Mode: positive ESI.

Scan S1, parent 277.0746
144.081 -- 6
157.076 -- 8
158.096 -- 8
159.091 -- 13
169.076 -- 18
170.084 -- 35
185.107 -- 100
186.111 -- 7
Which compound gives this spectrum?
Reads as calcium adduct ion (CaC14H13N4+). Confidence 0.53. It comes off at 1744 s.

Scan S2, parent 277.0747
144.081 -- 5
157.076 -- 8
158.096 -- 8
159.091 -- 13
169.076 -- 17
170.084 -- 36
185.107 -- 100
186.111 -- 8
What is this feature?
Reads as calcium adduct ion (CaC14H13N4+). Confidence 0.53. It comes off at 1744 s.

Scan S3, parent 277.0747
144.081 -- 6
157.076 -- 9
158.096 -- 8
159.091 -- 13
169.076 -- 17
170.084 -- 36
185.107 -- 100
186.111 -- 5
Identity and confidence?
Reads as calcium adduct ion (CaC14H13N4+). Confidence 0.53. It comes off at 1745 s.

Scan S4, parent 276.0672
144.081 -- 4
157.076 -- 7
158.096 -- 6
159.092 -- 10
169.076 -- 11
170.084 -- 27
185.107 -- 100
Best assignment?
By mass alone: 158.096 C11H12N+. It comes off at 1744 s.

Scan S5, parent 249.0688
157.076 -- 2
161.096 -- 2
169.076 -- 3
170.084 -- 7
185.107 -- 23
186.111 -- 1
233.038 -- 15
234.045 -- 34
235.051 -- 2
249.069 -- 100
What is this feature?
Likely formula C12H12N2O2S ([M+H]+, ion C12H13N2O2S+). Confidence 0.95. It comes off at 1744 s.
Peak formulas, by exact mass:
- 249.069 C12H13N2O2S+ precursor
- 233.038 C11H9N2O2S+ (loss of CH4)
- 185.107 C12H13N2+ (loss of O2S)
- 170.084 C11H10N2+•
- 169.076 C11H9N2+ (loss of CH4O2S)
- 161.096 C11H13O+ (loss of CN2OS)
- 157.076 C10H9N2+ (loss of C2H4O2S)

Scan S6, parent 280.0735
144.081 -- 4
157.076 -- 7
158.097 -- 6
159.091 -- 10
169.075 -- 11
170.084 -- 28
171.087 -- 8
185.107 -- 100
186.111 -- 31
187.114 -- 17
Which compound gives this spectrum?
By mass alone: 158.097 C11H12N+, 157.076 C10H9N2+. It comes off at 1745 s.

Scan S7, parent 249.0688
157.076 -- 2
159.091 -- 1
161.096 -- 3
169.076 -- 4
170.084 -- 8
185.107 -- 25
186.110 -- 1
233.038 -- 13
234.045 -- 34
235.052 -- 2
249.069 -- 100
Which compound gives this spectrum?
Likely formula C12H12N2O2S ([M+H]+, ion C12H13N2O2S+). Confidence 0.95. It comes off at 1745 s.
Peak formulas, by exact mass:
- 249.069 C12H13N2O2S+ precursor
- 233.038 C11H9N2O2S+ (loss of CH4)
- 185.107 C12H13N2+ (loss of O2S)
- 170.084 C11H10N2+•
- 169.076 C11H9N2+ (loss of CH4O2S)
- 161.096 C11H13O+ (loss of CN2OS)
- 159.091 C10H11N2+ (loss of C2H2O2S)
- 157.076 C10H9N2+ (loss of C2H4O2S)

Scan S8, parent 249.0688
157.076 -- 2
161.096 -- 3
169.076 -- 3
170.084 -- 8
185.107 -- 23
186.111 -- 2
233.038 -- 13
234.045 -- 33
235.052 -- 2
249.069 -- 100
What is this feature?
Likely formula C12H12N2O2S ([M+H]+, ion C12H13N2O2S+). Confidence 0.95. It comes off at 1743 s.
Peak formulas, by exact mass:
- 249.069 C12H13N2O2S+ precursor
- 233.038 C11H9N2O2S+ (loss of CH4)
- 185.107 C12H13N2+ (loss of O2S)
- 170.084 C11H10N2+•
- 161.096 C11H13O+ (loss of CN2OS)
- 157.076 C10H9N2+ (loss of C2H4O2S)

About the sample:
Source given for the study: environmental samples
Study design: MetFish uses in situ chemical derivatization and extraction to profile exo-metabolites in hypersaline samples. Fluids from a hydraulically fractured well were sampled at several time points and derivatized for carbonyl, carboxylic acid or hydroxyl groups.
Method: carbonyl derivatization
Data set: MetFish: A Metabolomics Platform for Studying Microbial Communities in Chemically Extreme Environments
